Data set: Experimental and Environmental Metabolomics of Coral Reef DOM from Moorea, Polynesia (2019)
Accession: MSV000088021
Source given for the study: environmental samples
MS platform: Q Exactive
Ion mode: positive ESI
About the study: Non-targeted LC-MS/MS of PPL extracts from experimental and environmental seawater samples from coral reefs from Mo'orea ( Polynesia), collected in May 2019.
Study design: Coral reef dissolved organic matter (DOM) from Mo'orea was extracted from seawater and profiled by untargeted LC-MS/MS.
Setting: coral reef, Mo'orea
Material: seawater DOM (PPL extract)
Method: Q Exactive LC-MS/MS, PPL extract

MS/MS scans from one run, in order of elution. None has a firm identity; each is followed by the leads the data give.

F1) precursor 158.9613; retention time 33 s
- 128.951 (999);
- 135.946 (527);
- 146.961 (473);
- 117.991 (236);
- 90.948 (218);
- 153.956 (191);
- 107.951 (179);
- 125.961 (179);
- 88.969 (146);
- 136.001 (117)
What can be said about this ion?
Likely inorganic or metal-containing ion. (p = 0.80)

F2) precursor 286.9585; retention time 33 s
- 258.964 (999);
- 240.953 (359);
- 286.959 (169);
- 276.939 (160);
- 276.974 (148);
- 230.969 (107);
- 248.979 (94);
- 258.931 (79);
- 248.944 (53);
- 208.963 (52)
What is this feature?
Likely inorganic or metal-containing ion. (p = 0.80)

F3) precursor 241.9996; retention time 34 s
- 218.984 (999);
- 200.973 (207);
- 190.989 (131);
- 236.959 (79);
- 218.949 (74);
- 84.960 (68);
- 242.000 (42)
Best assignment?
Likely inorganic or metal-containing ion. (p = 0.80)

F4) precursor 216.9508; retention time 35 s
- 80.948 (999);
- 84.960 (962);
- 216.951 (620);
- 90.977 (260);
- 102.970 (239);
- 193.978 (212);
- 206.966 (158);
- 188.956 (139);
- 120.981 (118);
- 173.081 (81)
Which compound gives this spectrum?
Likely inorganic or metal-containing ion. (p = 0.80)

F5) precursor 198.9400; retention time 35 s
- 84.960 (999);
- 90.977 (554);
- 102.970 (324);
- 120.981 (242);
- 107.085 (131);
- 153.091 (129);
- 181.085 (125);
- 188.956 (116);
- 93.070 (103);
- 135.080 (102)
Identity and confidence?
Probably not a sample metabolite as such: calcium adduct ion, CaCH3O9+. (p = 0.65)

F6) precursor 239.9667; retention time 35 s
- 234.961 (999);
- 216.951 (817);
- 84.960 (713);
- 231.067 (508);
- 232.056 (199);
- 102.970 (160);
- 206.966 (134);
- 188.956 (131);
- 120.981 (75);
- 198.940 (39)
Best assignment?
Likely inorganic or metal-containing ion. (p = 0.80)

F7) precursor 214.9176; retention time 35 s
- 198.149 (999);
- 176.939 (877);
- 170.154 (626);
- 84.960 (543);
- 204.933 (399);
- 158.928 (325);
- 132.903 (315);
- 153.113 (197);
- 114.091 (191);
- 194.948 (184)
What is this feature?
Unassigned.

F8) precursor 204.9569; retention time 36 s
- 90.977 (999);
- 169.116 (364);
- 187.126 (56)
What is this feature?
Likely inorganic or metal-containing ion. A better scan would help confirm this. (p = 0.78)

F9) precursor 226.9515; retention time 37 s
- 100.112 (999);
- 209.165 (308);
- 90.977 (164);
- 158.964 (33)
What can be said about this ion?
Probably not a sample metabolite as such: salt cluster ion, C3H3O6Na4+. A better scan would help confirm this. (p = 0.95)

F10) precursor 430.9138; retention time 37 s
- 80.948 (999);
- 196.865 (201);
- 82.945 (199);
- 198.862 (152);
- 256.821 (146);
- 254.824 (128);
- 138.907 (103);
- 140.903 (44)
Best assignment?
Likely inorganic or metal-containing ion. (p = 0.80)

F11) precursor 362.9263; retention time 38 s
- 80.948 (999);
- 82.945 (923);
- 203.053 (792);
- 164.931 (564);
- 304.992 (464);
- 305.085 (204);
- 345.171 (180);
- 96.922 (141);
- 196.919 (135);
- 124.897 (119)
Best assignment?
Likely inorganic or metal-containing ion. A better scan would help confirm this. (p = 0.78)

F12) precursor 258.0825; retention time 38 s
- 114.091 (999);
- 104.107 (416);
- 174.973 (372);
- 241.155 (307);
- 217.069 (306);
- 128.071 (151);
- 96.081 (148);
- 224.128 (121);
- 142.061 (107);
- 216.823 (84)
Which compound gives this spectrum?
Fragments with one fitting formula: 142.061 C5H8N3O2+.

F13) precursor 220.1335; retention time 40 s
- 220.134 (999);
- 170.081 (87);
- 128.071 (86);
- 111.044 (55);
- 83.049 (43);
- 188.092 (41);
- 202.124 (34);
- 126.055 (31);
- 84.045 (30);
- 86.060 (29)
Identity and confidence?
C13H18NO2+; most likely C13H17NO2 as [M+H]+. No structure assigned. (p = 0.78).
Annotated peaks: m/z 83.049 C5H7O+; m/z 84.045 C4H6NO+; m/z 86.060 C4H8NO+; m/z 111.044 C6H7O2+; m/z 126.055 C6H8NO2+ (loss of C7H10); m/z 128.071 C6H10NO2+ (loss of C7H8); m/z 202.124 C13H16NO+ (loss of H2O); m/z 220.134 C13H18NO2+ precursor

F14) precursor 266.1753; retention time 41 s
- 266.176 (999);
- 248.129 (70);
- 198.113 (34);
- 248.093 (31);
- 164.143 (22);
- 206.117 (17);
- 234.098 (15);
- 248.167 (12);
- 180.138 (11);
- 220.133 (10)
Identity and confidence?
Ion formula C15H24NO3+; adduct and structure open. A better scan would help confirm this.

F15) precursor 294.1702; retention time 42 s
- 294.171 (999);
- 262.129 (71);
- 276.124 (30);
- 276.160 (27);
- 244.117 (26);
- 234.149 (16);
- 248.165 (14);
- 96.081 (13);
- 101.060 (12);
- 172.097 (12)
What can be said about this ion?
Tentative composition C16H24NO4+. (p = 0.54).
Annotated peaks: m/z 96.081 C6H10N+; m/z 101.060 C5H9O2+; m/z 172.097 C8H14NO3+; m/z 234.149 C14H20NO2+ (loss of C2H4O2); m/z 248.165 C15H22NO2+ (loss of CH2O2); m/z 276.160 C16H22NO3+ (loss of H2O); m/z 294.171 C16H24NO4+ precursor

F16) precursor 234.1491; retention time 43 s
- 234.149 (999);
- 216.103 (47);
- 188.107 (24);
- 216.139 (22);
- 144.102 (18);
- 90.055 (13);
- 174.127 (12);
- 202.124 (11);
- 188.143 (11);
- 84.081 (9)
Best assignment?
Tentative composition C14H20NO2+. (p = 0.56).
Annotated peaks: m/z 84.081 C5H10N+; m/z 90.055 C3H8NO2+; m/z 144.102 C7H14NO2+ (loss of C7H6); m/z 174.127 C12H16N+ (loss of C2H4O2); m/z 188.107 C12H14NO+ (loss of C2H6O); m/z 188.143 C13H18N+ (loss of CH2O2); m/z 202.124 C13H16NO+ (loss of CH4O); m/z 216.139 C14H18NO+ (loss of H2O); m/z 234.149 C14H20NO2+ precursor

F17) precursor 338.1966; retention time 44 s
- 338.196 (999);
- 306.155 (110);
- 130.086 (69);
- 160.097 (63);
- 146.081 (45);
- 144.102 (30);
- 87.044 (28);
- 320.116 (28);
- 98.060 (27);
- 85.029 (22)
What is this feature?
Tentative composition C18H28NO5+. A better scan would help confirm this. (p = 0.83).
Annotated peaks: m/z 85.029 C4H5O2+; m/z 87.044 C4H7O2+; m/z 98.060 C5H8NO+; m/z 130.086 C6H12NO2+; m/z 144.102 C7H14NO2+; m/z 146.081 C6H12NO3+; m/z 160.097 C7H14NO3+; m/z 338.196 C18H28NO5+ precursor
Candidates for C18H27NO5 [M+H]+, with the chance of each: Propanidid, CCCOC(=O)Cc1ccc(OCC(=O)N(CC)CC)c(OC)c1 0.17; other 0.83

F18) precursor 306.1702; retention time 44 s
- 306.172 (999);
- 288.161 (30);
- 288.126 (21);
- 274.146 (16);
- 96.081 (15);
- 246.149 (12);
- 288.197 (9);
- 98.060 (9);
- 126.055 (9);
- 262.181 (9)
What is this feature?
Ion formula C17H24NO4+; adduct and structure open. (p = 0.99).
Annotated peaks: m/z 96.081 C6H10N+; m/z 98.060 C5H8NO+; m/z 126.055 C6H8NO2+; m/z 246.149 C15H20NO2+ (loss of C2H4O2); m/z 262.181 C16H24NO2+ (loss of CO2); m/z 306.172 C17H24NO4+ precursor

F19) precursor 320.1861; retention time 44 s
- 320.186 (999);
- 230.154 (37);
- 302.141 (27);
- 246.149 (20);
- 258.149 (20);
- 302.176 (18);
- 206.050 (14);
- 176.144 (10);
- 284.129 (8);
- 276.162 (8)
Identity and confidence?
Tentative composition C18H26NO4+. (p = 0.85).
Annotated peaks: m/z 176.144 C12H18N+; m/z 230.154 C15H20NO+ (loss of C3H6O3); m/z 246.149 C15H20NO2+ (loss of C3H6O2); m/z 258.149 C16H20NO2+ (loss of C2H6O2); m/z 302.176 C18H24NO3+ (loss of H2O); m/z 320.186 C18H26NO4+ precursor

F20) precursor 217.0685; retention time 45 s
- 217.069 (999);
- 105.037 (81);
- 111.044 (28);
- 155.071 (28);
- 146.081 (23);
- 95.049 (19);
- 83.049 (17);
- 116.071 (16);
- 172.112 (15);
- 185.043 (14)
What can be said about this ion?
Tentative composition C7H14NaO6+.

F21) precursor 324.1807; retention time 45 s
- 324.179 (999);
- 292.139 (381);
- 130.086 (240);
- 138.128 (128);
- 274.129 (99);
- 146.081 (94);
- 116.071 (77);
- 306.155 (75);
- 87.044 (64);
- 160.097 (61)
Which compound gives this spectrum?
Tentative composition C17H26NO5+. A better scan would help confirm this. (p = 0.83).
Annotated peaks: m/z 87.044 C4H7O2+; m/z 160.097 C7H14NO3+; m/z 324.179 C17H26NO5+ precursor

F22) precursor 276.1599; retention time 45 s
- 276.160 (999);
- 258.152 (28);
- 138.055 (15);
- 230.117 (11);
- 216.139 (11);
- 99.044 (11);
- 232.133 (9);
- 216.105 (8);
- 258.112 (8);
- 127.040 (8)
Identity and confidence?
Ion formula C16H22NO3+; adduct and structure open. (p = 0.98).
Annotated peaks: m/z 99.044 C5H7O2+; m/z 127.040 C6H7O3+; m/z 138.055 C7H8NO2+; m/z 216.139 C14H18NO+ (loss of C2H4O2); m/z 230.117 C14H16NO2+ (loss of C2H6O); m/z 232.133 C14H18NO2+ (loss of C2H4O); m/z 276.160 C16H22NO3+ precursor

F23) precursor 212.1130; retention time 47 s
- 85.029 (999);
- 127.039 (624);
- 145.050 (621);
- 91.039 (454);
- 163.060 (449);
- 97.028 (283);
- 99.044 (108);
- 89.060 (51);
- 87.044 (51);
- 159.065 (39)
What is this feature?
Tentatively Methyl beta-galactoside, COC1OC(CO)C(O)C(O)C1O or a related isomer (C7H14O6, [M+NH4]+). (p = 0.51).
Annotated peaks: m/z 85.029 C4H5O2+; m/z 87.044 C4H7O2+; m/z 89.060 C4H9O2+; m/z 91.039 C3H7O3+; m/z 97.028 C5H5O2+; m/z 99.044 C5H7O2+; m/z 127.039 C6H7O3+ (loss of CH11NO3); m/z 145.050 C6H9O4+ (loss of CH9NO2); m/z 163.060 C6H11O5+ (loss of CH7NO)
Candidates for C7H14O6 [M+NH4]+, with the chance of each: Methyl beta-galactoside, COC1OC(CO)C(O)C(O)C1O 0.51; 1-(5-hydroxy-4-methoxy-1,3-dioxan-2-yl)ethane-1,2-diol, COC1OC(C(O)CO)OCC1O 0.11; other 0.38

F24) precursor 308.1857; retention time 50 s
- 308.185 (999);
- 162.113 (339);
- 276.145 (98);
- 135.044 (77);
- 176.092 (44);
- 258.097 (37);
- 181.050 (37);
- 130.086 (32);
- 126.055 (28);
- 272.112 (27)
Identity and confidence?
Ion formula C17H26NO4+; adduct and structure open. A better scan would help confirm this. (p = 0.94).
Annotated peaks: m/z 126.055 C6H8NO2+; m/z 130.086 C6H12NO2+; m/z 135.044 C8H7O2+; m/z 162.113 C7H16NO3+; m/z 176.092 C7H14NO4+; m/z 181.050 C9H9O4+; m/z 308.185 C17H26NO4+ precursor

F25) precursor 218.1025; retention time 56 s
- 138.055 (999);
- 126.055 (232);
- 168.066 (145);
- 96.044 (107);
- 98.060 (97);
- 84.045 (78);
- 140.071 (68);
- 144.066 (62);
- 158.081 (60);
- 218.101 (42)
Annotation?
Tentatively COC1C(CO)OC(O)C(NC(C)=O)C1O or a related isomer (C9H17NO6, [M+H-H2O]+). Class: Organooxygen compounds. (p = 0.50).
Annotated peaks: m/z 84.045 C4H6NO+; m/z 96.044 C5H6NO+; m/z 98.060 C5H8NO+; m/z 126.055 C6H8NO2+ (loss of C3H8O3); m/z 138.055 C7H8NO2+ (loss of C2H8O3); m/z 140.071 C7H10NO2+ (loss of C2H6O3); m/z 144.066 C6H10NO3+ (loss of C3H6O2); m/z 158.081 C7H12NO3+ (loss of C2H4O2); m/z 168.066 C8H10NO3+ (loss of CH6O2); m/z 218.101 C9H16NO5+ precursor
Candidates for C9H17NO6 [M+H-H2O]+, with the chance of each: COC1C(CO)OC(O)C(NC(C)=O)C1O 0.16; COC1C(O)C(CO)OC(O)C1NC(C)=O 0.16; COCC1OC(O)C(NC(C)=O)C(O)C1O 0.09; Methyl 2-acetamido-2-deoxy-glucopyranoside, COC1OC(CO)C(O)C(O)C1NC(C)=O 0.07; other 0.52

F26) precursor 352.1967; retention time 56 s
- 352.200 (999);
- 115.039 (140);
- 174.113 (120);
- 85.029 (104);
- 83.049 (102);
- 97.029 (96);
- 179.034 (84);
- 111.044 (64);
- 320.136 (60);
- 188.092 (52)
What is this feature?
Tentative formulas, best first: C15H30NO8+ (score 0.71, explains 87%). Assuming C15H30NO8+: fragments: 188.092 C8H14NO4+, 179.034 C9H7O4+, 174.113 C8H16NO3+, 115.039 C5H7O3+, 111.044 C6H7O2+, 97.029 C5H5O2+, 85.029 C4H5O2+, 83.049 C5H7O+.

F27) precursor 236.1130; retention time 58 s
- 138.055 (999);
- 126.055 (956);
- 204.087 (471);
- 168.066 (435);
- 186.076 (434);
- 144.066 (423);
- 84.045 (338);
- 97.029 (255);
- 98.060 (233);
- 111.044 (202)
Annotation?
Likely Methyl 2-acetamido-2-deoxy-glucopyranoside, COC1OC(CO)C(O)C(O)C1NC(C)=O or a close isomer (C9H17NO6, [M+H]+). (p = 0.76).
Annotated peaks: m/z 84.045 C4H6NO+; m/z 97.029 C5H5O2+; m/z 98.060 C5H8NO+; m/z 111.044 C6H7O2+; m/z 126.055 C6H8NO2+; m/z 138.055 C7H8NO2+ (loss of C2H10O4); m/z 144.066 C6H10NO3+ (loss of C3H8O3); m/z 168.066 C8H10NO3+ (loss of CH8O3); m/z 186.076 C8H12NO4+ (loss of CH6O2); m/z 204.087 C8H14NO5+ (loss of CH4O)

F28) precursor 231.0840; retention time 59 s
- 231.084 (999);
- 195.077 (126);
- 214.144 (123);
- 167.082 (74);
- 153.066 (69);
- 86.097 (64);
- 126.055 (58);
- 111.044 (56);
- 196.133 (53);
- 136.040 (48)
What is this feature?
Fragments with one fitting formula: 167.082 C8H11N2O2+, 153.066 C7H9N2O2+, 126.055 C6H8NO2+.

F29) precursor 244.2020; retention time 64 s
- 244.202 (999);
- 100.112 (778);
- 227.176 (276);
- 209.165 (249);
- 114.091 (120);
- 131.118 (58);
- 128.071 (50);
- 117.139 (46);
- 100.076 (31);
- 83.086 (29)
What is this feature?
[M+H]+ of C12H25N3O2; best candidate, uncertain: N'-(6-aminohexyl)hexanediamide, NCCCCCCNC(=O)CCCCC(N)=O. (p = 0.52).
Annotated peaks: m/z 100.112 C6H14N+; m/z 114.091 C6H12NO+; m/z 117.139 C6H17N2+; m/z 128.071 C6H10NO2+; m/z 131.118 C6H15N2O+; m/z 209.165 C12H21N2O+ (loss of H2O + NH3); m/z 227.176 C12H23N2O2+ (loss of NH3); m/z 244.202 C12H26N3O2+ precursor
Candidates for C12H25N3O2 [M+H]+, with the chance of each: N'-(6-aminohexyl)hexanediamide, NCCCCCCNC(=O)CCCCC(N)=O 0.52; other 0.48

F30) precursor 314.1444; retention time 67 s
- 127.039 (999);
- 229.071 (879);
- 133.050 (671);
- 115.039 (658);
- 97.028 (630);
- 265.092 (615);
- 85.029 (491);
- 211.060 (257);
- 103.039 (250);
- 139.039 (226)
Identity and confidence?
Tentatively COC(=O)C1(OC)CC(O)C(O)C(C(O)C(O)CO)O1 or a related isomer (C11H20O9, [M+NH4]+). (p = 0.50).
Annotated peaks: m/z 85.029 C4H5O2+; m/z 97.028 C5H5O2+; m/z 103.039 C4H7O3+; m/z 115.039 C5H7O3+; m/z 127.039 C6H7O3+; m/z 133.050 C5H9O4+; m/z 139.039 C7H7O3+; m/z 211.060 C10H11O5+; m/z 229.071 C10H13O6+ (loss of CH11NO3); m/z 265.092 C10H17O8+ (loss of CH7NO)
Candidates for C11H20O9 [M+NH4]+, with the chance of each: COC(=O)C1(OC)CC(O)C(O)C(C(O)C(O)CO)O1 0.20; other 0.80

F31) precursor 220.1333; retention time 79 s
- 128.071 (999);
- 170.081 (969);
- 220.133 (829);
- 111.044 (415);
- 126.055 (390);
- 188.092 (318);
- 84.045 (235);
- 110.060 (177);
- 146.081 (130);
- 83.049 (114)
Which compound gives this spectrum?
C13H18NO2+; most likely C13H17NO2 as [M+H]+. No structure assigned. (p = 0.79).
Annotated peaks: m/z 83.049 C5H7O+; m/z 84.045 C4H6NO+; m/z 110.060 C6H8NO+; m/z 111.044 C6H7O2+; m/z 126.055 C6H8NO2+ (loss of C7H10); m/z 128.071 C6H10NO2+ (loss of C7H8); m/z 220.133 C13H18NO2+ precursor

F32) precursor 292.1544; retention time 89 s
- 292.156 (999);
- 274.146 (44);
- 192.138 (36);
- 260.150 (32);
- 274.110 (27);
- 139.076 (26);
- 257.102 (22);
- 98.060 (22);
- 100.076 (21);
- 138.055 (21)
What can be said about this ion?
Fragments with one fitting formula: 139.076 C8H11O2+, 138.055 C7H8NO2+, 100.076 C5H10NO+, 98.060 C5H8NO+.

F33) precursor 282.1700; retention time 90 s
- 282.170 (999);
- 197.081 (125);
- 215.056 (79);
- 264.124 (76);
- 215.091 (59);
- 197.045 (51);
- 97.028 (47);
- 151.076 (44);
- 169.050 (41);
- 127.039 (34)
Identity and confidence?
Tentative composition C15H24NO4+. (p = 0.69).
Annotated peaks: m/z 97.028 C5H5O2+; m/z 127.039 C6H7O3+; m/z 151.076 C9H11O2+; m/z 169.050 C8H9O4+; m/z 197.081 C10H13O4+ (loss of C5H11N); m/z 282.170 C15H24NO4+ precursor

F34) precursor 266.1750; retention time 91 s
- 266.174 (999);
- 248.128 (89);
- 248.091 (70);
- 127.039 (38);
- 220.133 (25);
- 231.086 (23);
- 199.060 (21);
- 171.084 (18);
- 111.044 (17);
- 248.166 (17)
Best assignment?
Tentative composition C15H24NO3+.
